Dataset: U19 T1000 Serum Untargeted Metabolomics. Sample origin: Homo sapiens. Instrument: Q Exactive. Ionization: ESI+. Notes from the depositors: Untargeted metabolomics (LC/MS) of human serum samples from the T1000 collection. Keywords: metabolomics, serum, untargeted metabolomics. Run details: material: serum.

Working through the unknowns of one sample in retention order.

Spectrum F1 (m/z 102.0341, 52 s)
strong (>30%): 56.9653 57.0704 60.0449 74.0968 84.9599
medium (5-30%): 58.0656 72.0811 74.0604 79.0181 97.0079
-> Formula: undetermined. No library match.

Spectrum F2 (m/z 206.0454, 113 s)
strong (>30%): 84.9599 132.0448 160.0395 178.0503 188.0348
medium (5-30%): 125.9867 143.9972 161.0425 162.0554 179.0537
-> Tentatively xanthurenic acid, O=C(O)c1cc(O)c2cccc(O)c2n1 (C10H7NO4, [M+H]+).
Possible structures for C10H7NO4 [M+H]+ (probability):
- xanthurenic acid, O=C(O)c1cc(O)c2cccc(O)c2n1: 61%
- other: 39%
Annotated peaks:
- 132.0448 C8H6NO+ (loss of C2H2O3)
- 160.0395 C9H6NO2+ (loss of CH2O2)
- 162.0554 C9H8NO2+ (loss of CO2)
- 178.0503 C9H8NO3+ (loss of CO)
- 188.0348 C10H6NO3+ (loss of H2O)

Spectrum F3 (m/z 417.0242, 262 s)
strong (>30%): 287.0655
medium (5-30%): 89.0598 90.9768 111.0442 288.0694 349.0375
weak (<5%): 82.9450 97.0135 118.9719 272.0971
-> Low-mass fragments fit 111.0442 C6H7O2+, 89.0598 C4H9O2+. Formula: undetermined. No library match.

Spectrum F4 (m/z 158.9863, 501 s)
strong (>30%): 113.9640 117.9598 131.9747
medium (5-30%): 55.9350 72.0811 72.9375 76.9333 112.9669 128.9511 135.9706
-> Reads as inorganic or metal-containing ion.
